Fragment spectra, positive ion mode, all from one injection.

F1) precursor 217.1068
strong (>30%): 111.0444 [C6H7O2+ loss of C4H10O3] 155.0704 [C8H11O3+ loss of C2H6O2] 171.1168 173.0810 [C8H13O4+ loss of C2H4O] 198.9501
medium (5-30%): 55.0550 [C4H7+ loss of C6H10O5] 83.0496 [C5H7O+ loss of C5H10O4] 89.0600 [C4H9O2+ loss of C6H8O3] 101.0602 [C5H9O2+ loss of C5H8O3] 129.0548 [C6H9O3+ loss of C4H8O2] 129.0703 131.0859 143.0859 145.1012 157.1011 171.0806 189.0896 217.1057 [precursor]
Best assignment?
Best ion formula, uncertain: C10H17O5+. Retention 3.8 min.
Ranked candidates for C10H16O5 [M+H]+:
- Lactone G (AA-DEG), O=C1CCCCC(=O)OCCOCCO1 (0.10)
- none of these (0.90)

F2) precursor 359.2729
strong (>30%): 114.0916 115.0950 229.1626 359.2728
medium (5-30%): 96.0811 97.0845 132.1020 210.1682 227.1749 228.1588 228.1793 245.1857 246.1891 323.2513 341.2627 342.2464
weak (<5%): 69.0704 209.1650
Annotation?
Best ion formula, uncertain: C18H36N3O4+. The selected precursor is its M+1 isotope peak. Retention 2.3 min.

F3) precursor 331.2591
strong (>30%): 74.0970 [C4H12N+] 114.0916 [C6H12NO+]
medium (5-30%): 57.0705 [C4H9+] 67.0549 [C5H7+] 95.0496 [C6H7O+] 127.0754 [C7H11O2+] 132.1020 [C6H14NO2+ loss of C11H21NO2] 156.1380 [C9H18NO+ loss of C8H17NO3] 157.1015 [C12H13+ loss of C5H22N2O4] 208.1332 225.1275 226.1437 239.1440 240.1593 258.1702 [C13H24NO4+ loss of C4H11N] 258.2238 285.1480 313.1426
Which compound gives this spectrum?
Best ion formula, uncertain: C17H35N2O4+. Retention 5.1 min.

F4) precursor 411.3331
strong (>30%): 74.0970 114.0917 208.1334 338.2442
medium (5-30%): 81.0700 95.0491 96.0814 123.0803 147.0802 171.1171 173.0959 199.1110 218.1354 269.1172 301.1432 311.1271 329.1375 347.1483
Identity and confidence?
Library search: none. Candidate ion formulas, none certain: C22H43N4O3+ 0.36. Fragments with one fitting formula: 171.1171 C13H15+, 123.0803 C8H11O+, 114.0917 C6H12NO+, 96.0814 C6H10N+, 95.0491 C6H7O+, 81.0700 C6H9+, 74.0970 C4H12N+. Retention 4.6 min.

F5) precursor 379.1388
strong (>30%): 197.0958 [C14H13O+ loss of C5H10O7] 201.0907 [C13H13O2+ loss of C6H10O6] 213.0909 [C14H13O2+ loss of C5H10O6] 215.1067 [C14H15O2+ loss of C5H8O6] 218.2505 227.1065 [C15H15O2+ loss of C4H8O6] 241.0853 241.1215 251.1063 259.0962 [C15H15O4+ loss of C4H8O4] 269.1169 287.0923 [C16H15O5+ loss of C3H8O3] 287.1281 [C17H19O4+ loss of C2H4O4] 297.1134 [C18H17O4+ loss of CH6O4] 315.1235 [C18H19O5+ loss of CH2O2 + H2O] 333.1382 343.1180 [C19H19O6+ loss of 2 H2O] 361.1289 [C19H21O7+ loss of H2O]
What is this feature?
Ion C19H23O8+, likely [M+H]+ of C19H22O8; structure open. Retention 3.1 min.

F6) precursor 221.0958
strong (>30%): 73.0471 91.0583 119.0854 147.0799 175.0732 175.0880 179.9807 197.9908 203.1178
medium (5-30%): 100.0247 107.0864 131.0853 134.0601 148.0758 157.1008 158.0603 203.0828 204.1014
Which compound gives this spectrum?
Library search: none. No confident formula. Retention 1.4 min.

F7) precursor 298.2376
strong (>30%): 74.0970 [C4H12N+]
medium (5-30%): 57.0706 [C4H9+] 114.0919 [C6H12NO+ loss of C11H20O2]
weak (<5%): 111.0809 [C7H11O+ loss of C10H21NO2] 174.0067 196.0960
What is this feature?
Ion C17H32NO3+, likely [M+H]+ of C17H31NO3; structure open. Retention 5.5 min.

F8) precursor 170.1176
strong (>30%): 142.1227 [C8H16NO+ loss of CO] 170.1175 [precursor]
medium (5-30%): 60.0815 [C3H10N+ loss of C6H6O2] 84.0815 [C5H10N+ loss of C4H6O2] 86.0607 [C4H8NO+ loss of C5H8O] 88.9086 92.0499 [C6H6N+ loss of C3H10O2] 93.0579 [C6H7N+•] 110.0603 [C6H8NO+ loss of C3H8O] 114.0912 [C6H12NO+ loss of C3H4O] 124.1125 [C8H14N+ loss of CH2O2] 128.1074 [C7H14NO+ loss of C2H2O] 128.9510 129.9342 146.9616 147.9449 152.0702 152.1072 [C9H14NO+ loss of H2O]
Best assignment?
Tentatively 6-oxo-6-(propylamino)hexanoic acid, CCCNC(=O)CCCCC(=O)O or a related isomer (C9H17NO3, [M+H-H2O]+). Retention 2.7 min.
Ranked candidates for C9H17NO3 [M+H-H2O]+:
- 6-oxo-6-(propylamino)hexanoic acid, CCCNC(=O)CCCCC(=O)O (0.40)
- none of these (0.60)

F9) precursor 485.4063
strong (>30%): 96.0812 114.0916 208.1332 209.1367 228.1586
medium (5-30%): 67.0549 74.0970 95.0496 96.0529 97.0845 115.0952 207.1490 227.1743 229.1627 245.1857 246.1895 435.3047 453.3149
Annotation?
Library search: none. Candidate ion formulas, none certain: C26H53N4O4+ 0.11. Fragments with one fitting formula: 114.0916 C6H12NO+, 96.0812 C6H10N+, 95.0496 C6H7O+, 74.0970 C4H12N+. Retention 5.0 min.

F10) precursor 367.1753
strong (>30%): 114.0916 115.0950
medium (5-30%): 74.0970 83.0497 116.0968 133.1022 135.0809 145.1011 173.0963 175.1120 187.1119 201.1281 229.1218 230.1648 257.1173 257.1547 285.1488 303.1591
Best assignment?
Best ion formula, uncertain: C19H27O7+. Some main peaks are unassigned, so the spectrum may be mixed. Retention 5.2 min.

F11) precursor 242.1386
strong (>30%): 196.1333 [C11H18NO2+ loss of CH2O2]
medium (5-30%): 69.0705 [C5H9+ loss of C7H11NO4] 96.0810 [C6H10N+ loss of C6H10O4] 111.0446 [C6H7O2+ loss of C6H13NO2] 112.0759 [C6H10NO+ loss of C6H10O3] 114.0916 [C6H12NO+ loss of C6H8O3] 128.0708 [C6H10NO2+ loss of C6H10O2] 136.1123 [C9H14N+ loss of C3H6O4] 164.1070 [C10H14NO+ loss of C2H6O3] 206.1178 [C12H16NO2+ loss of 2 H2O] 224.1287 [C12H18NO3+ loss of H2O]
weak (<5%): 96.0450 [C5H6NO+ loss of C7H14O3]
Annotation?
Composition C12H20NO4+; not identified further. This scan alone may not settle the call. Retention 4.0 min.

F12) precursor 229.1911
strong (>30%): 114.0916 [C6H12NO+ loss of C6H13NO] 128.1071 [C7H14NO+ loss of C5H11NO]
medium (5-30%): 57.0705 [C4H9+ loss of C8H16N2O2] 115.0950 145.1334 [C7H17N2O+ loss of C5H8O] 155.0847 157.1005 173.0957 183.1172 187.1112 201.0901 201.1267 211.1119
weak (<5%): 85.0653 [C5H9O+ loss of C7H16N2O] 159.0805 169.1014 183.0798 229.1907 [precursor]
What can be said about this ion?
Ion C12H25N2O2+, likely [M+H]+ of C12H24N2O2; structure open. Likely class: Carboxylic acids and derivatives. This scan alone may not settle the call. Retention 3.8 min.
Ranked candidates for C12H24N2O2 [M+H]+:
- N-(6-acetamidohexyl)butanamide, CCCC(=O)NCCCCCCNC(C)=O (0.16)
- none of these (0.84)

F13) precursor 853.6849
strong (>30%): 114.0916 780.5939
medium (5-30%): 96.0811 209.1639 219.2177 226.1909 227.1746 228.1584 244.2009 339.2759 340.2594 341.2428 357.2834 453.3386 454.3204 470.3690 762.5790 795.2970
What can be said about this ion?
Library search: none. No confident formula. Fragments with one fitting formula: 114.0916 C6H12NO+, 96.0811 C6H10N+. Retention 5.5 min.

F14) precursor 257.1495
strong (>30%): 114.0916 [C6H12NO+ loss of C6H9NO3] 152.1069 [C9H14NO+ loss of C3H7NO3] 194.1174 [C11H16NO2+ loss of CH5NO2]
medium (5-30%): 71.0498 [C4H7O+ loss of C8H14N2O3] 98.0600 [C5H8NO+ loss of C7H13NO3] 99.0444 [C5H7O2+ loss of C7H14N2O2] 176.1071 [C11H14NO+ loss of CH7NO3] 211.1112
weak (<5%): 81.0703 [C6H9+ loss of C6H12N2O4] 110.0601 [C6H8NO+ loss of C6H13NO3] 169.1005
Which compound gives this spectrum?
Best ion formula, uncertain: C12H21N2O4+. Retention 2.7 min.

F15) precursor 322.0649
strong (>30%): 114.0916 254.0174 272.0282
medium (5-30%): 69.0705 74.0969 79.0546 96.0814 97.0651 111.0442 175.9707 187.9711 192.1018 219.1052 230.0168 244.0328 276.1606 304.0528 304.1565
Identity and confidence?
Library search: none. Candidate ion formulas, none certain: C16H14ClFNO3+ 0.16. Fragments with one fitting formula: 114.0916 C6H12NO+, 111.0442 C6H7O2+, 97.0651 C6H9O+, 96.0814 C6H10N+, 79.0546 C6H7+, 74.0969 C4H12N+, 69.0705 C5H9+. Retention 5.1 min.

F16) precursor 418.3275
strong (>30%): 74.0970 [C4H12N+] 114.0916 [C6H12NO+]
medium (5-30%): 96.0814 [C6H10N+] 217.8674 228.1602 [C12H22NO3+ loss of C9H22N2O2] 303.3352 327.2267 345.2386 [C17H33N2O5+ loss of C4H11N]
weak (<5%): 57.0707 [C4H9+] 132.1028 [C6H14NO2+] 227.1754 [C12H23N2O2+ loss of C9H21NO3]
What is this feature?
Best ion formula, uncertain: C21H44N3O5+. Retention 4.2 min.

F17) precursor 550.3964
strong (>30%): 114.0916 [C6H12NO+] 152.1069 [C9H14NO+] 194.1177 [C11H16NO2+] 227.1753 [C12H23N2O2+] 228.1597 [C12H22NO3+] 550.3961 [precursor]
medium (5-30%): 74.0970 [C4H12N+] 96.0810 [C6H10N+] 131.1178 [C6H15N2O+] 176.1072 [C11H14NO+] 193.1332 [C11H17N2O+] 209.1642 226.1912 [C12H24N3O+] 244.2024 [C12H26N3O2+] 339.2747 340.2599 [C18H34N3O3+] 341.2433 [C16H31N5O3+•] 357.2878 [C18H37N4O3+ loss of C11H15NO2]
Best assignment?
Ion C29H52N5O5+, likely [M+H]+ of C29H51N5O5; structure open. Retention 4.2 min.

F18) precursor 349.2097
strong (>30%): 114.0916 [C6H12NO+] 349.2101 [precursor]
medium (5-30%): 145.1012 [C11H13+] 157.1014 [C12H13+ loss of C5H17N2NaO4] 171.1172 [C13H15+ loss of C4H15N2NaO4] 173.0960 [C12H13O+ loss of C5H17N2NaO3] 187.1120 [C13H15O+ loss of C4H15N2NaO3] 211.1123 [C15H15O+ loss of C2H15N2NaO3] 215.1065 [C14H15O2+ loss of C3H15N2NaO2] 218.8276 229.1216 243.1389 [C16H19O2+ loss of CH11N2NaO2] 257.1177 285.1123 285.1487 303.1228 303.1599 331.1545
Identity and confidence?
Ion C17H30N2NaO4+, likely [M+Na]+ of C17H30N2O4; structure open. Another ion of the same compound would help confirm this. Retention 4.5 min.

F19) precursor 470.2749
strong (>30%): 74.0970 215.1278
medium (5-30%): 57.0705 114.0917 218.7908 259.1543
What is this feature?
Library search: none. Candidate ion formulas, none certain: C24H40NO8+ 0.76. Under C24H40NO8+: main product ions: 259.1543 C13H23O5+, 215.1278 C11H19O4+, 57.0705 C4H9+. Retention 5.8 min.

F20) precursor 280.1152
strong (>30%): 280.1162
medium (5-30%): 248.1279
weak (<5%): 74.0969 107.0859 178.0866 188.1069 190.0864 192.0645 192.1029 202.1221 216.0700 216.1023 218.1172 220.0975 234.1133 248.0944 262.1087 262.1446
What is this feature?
Composition C12H19NNaO5+; not identified further. Another ion of the same compound would help confirm this. Retention 2.6 min.

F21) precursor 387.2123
strong (>30%): 114.0916 [C6H12NO+] 242.1385 [C12H20NO4+ loss of C6H11NO3]
medium (5-30%): 69.0704 [C5H9+] 74.0969 [C4H12N+] 83.0495 [C5H7O+] 96.0809 [C6H10N+] 99.0442 [C5H7O2+] 111.0442 [C6H7O2+] 128.0704 [C6H10NO2+] 146.0810 [C6H12NO3+] 224.1280 [C12H18NO3+ loss of C6H13NO4] 241.1540 259.1641
weak (<5%): 115.0944 126.0917 [C7H12NO+] 196.1326 206.1169 369.2036 [C18H29N2O6+ loss of H2O]
What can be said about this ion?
Best ion formula, uncertain: C18H31N2O7+. Retention 3.1 min.

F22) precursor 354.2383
strong (>30%): 96.0811 [C6H10N+] 114.0916 [C6H12NO+] 128.0707 [C6H10NO2+]
medium (5-30%): 69.0704 [C5H9+] 74.0970 [C4H12N+] 100.0760 [C5H10NO+] 111.0443 [C6H7O2+] 196.1334 [C11H18NO2+ loss of C7H14N2O2] 206.1172 [C12H16NO2+ loss of C6H16N2O2] 210.1488 [C12H20NO2+ loss of C6H12N2O2] 223.1441 [C12H19N2O2+ loss of C6H13NO2] 224.1280 [C12H18NO3+ loss of C6H14N2O] 227.1755 [C12H23N2O2+ loss of C6H9NO2] 228.1597 [C12H22NO3+ loss of C6H10N2O]
What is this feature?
Ion C18H32N3O4+, likely [M+H]+ of C18H31N3O4; structure open. Retention 3.8 min.
Ranked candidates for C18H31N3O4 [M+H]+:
- O=C1CCCCCNC(=O)CCCCC(=O)NC(=O)CCCCCN1 (in silico) (0.17)
- none of these (0.83)

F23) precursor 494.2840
strong (>30%): 74.0970 [C4H12N+] 494.2839 [precursor]
medium (5-30%): 57.0703 [C4H9+] 217.8659 217.8914 303.3274 366.2357
weak (<5%): 70.9902 114.0910 [C6H12NO+] 121.1111 135.0798 162.1094 213.7901 274.0022
What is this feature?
Ion C23H41N3NaO7+, likely [M+Na]+ of C23H41N3O7; structure open. Another ion of the same compound would help confirm this. Retention 3.9 min.

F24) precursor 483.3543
strong (>30%): 96.0812 [C6H10N+] 114.0916 [C6H12NO+] 208.1333 [C12H18NO2+] 227.1754 [C12H23N2O2+]
medium (5-30%): 67.0549 [C5H7+] 69.0706 [C5H9+] 95.0496 [C6H7O+] 127.0755 [C7H11O2+] 131.1180 [C6H15N2O+] 149.0598 [C9H9O2+] 191.1065 [C12H15O2+] 207.1494 [C12H19N2O+] 226.1915 [C12H24N3O+] 228.1593 [C12H22NO3+] 244.2020 [C12H26N3O2+] 320.2332 [C18H30N3O2+ loss of C7H17NO3] 321.2177 [C18H29N2O3+ loss of C7H18N2O2] 451.3279 [C24H43N4O4+ loss of CH4O]
Which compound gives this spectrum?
Ion C25H47N4O5+, likely [M+H]+ of C25H46N4O5; structure open. Retention 4.5 min.

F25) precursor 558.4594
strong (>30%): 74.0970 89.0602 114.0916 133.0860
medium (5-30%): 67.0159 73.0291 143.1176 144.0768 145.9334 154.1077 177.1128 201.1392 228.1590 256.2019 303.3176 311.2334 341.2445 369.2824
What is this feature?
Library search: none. No confident formula. Fragments with one fitting formula: 144.0768 C5H10N3O2+, 133.0860 C6H13O3+, 114.0916 C6H12NO+, 89.0602 C4H9O2+, 74.0970 C4H12N+. Possible markers: 133.0860 (polyethylene glycol unit), 89.0602 (polyethylene glycol unit). Retention 5.1 min.

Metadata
Source given for the study: environmental samples
MS platform: Q Exactive
Method: LC-MS/MS positive mode, Q Exactive
Material: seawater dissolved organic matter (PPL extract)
Setting: shipboard incubation experiment
Project: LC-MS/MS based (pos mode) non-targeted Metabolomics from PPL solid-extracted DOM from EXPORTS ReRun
Tags: dom, EXPORTS, Marine Metabolomics
